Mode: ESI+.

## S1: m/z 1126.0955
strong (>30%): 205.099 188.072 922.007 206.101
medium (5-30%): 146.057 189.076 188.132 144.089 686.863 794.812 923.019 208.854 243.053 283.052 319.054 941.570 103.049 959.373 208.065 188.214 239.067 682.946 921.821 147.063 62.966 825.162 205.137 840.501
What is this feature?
Precursor loses C8H13NO5 to 923.019. Low-mass fragments fit 103.049 C3H7N2O2+. Eluted at 2.6 min.

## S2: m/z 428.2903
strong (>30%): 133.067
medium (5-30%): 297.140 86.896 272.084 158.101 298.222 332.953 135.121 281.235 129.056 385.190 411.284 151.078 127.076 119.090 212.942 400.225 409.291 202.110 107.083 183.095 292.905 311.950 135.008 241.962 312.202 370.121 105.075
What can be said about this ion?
Best ion formula, uncertain: C25H38N3O3+. Some main peaks are unassigned, so the spectrum may be mixed. Eluted at 5.9 min.

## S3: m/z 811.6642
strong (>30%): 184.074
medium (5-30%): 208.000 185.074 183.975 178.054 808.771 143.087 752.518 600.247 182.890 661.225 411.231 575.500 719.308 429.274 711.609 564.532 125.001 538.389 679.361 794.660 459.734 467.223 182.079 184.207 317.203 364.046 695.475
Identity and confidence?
Tentatively the lipid SM 42:3;O2 (C47H91N2O6P, [M+H]+). Eluted at 7.0 min.
Peak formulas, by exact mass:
  143.087 C11H11+
  184.074 C5H15NO4P+
  184.207 C12H26N+
  208.000 C5H7NO6P+
  564.532 C36H70NO3+

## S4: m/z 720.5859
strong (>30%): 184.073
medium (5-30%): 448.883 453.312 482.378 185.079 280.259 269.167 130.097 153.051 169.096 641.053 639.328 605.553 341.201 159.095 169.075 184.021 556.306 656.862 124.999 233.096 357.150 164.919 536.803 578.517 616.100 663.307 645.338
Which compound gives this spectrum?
Probably PC O-32:0, C40H82NO7P, as [M+H]+. Eluted at 7.0 min.
Peak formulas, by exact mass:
  124.999 C2H6O4P+
  184.073 C5H15NO4P+
  605.553 C39H73O4+

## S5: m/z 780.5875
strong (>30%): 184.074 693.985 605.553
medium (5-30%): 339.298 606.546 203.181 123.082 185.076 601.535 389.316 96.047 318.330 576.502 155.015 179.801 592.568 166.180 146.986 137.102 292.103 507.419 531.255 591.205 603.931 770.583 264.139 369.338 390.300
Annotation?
Best ion formula, uncertain: C45H83NO7P+. Eluted at 8.3 min.
Peak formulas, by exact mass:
  123.082 C8H11O+
  184.074 C5H15NO4P+
  203.181 C15H23+
  264.139 C18H18NO+
  369.338 C23H45O3+
  389.316 C22H46O3P+
  390.300 C24H40NO3+
  507.419 C28H60O5P+
  592.568 C38H74NO3+
  605.553 C39H73O4+
  606.546 C38H72NO4+

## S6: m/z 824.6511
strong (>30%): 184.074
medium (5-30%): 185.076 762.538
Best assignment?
Best ion formula, uncertain: C48H91NO7P+. Eluted at 9.0 min.

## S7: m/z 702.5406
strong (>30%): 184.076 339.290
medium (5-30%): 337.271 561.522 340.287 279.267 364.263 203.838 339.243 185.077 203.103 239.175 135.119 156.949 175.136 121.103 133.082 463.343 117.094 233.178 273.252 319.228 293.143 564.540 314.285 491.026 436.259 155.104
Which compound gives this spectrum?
Best ion formula, uncertain: C39H77NO7P+. Likely class: Glycerophospholipids. Eluted at 9.4 min.
Peak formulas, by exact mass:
  184.076 C12H10NO+
  279.267 C19H35O+
  314.285 C22H36N+
  319.228 C20H31O3+
  339.290 C21H39O3+
  340.287 C20H38NO3+
  561.522 C37H69O3+

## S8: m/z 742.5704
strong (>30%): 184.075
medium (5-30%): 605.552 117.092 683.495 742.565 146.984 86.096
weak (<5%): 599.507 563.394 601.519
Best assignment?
Probably PC O-34:3, C42H80NO7P, as [M+H]+. Eluted at 9.7 min.
Peak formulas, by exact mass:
  86.096 C5H12N+
  117.092 C6H13O2+
  146.984 C4H4O4P+
  599.507 C39H67O4+
  601.519 C39H69O4+
  605.552 C39H73O4+

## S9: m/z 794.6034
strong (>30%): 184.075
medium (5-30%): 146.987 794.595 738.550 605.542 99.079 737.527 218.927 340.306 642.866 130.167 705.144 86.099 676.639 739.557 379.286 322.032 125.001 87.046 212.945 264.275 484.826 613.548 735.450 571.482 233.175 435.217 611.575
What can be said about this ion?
Probably PC O-38:5, C46H84NO7P, as [M+H]+. Eluted at 10.8 min.
Peak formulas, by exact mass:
  125.001 C2H6O4P+
  233.175 C12H25O4+
  379.286 C23H39O4+
  571.482 C34H68O4P+
  611.575 C42H75O2+

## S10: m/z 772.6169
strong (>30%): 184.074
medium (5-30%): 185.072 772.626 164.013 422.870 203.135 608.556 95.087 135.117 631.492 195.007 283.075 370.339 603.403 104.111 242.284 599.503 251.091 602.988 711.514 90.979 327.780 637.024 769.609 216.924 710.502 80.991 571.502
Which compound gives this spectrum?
Tentatively the lipid PC O-36:2 (C44H86NO7P, [M+H]+). Eluted at 11.2 min.
Peak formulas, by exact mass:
  135.117 C10H15+
  184.074 C5H15NO4P+
  242.284 C16H36N+
  772.626 C44H87NO7P+ (precursor)

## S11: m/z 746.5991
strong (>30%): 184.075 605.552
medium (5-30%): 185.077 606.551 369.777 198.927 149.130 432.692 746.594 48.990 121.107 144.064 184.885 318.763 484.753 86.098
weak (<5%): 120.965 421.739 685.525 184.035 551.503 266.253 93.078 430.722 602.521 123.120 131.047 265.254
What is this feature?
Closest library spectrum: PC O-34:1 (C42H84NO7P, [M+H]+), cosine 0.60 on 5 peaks; too weak to name it. Low-mass fragments fit 86.098 C5H12N+. Eluted at 13.2 min.

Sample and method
Source given for the study: Homo sapiens
MS platform: maXis
Preparation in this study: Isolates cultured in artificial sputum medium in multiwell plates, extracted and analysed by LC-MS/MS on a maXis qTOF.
Material: culture
Medium: artificial sputum medium
Title: CF Strains ASM Media
MassIVE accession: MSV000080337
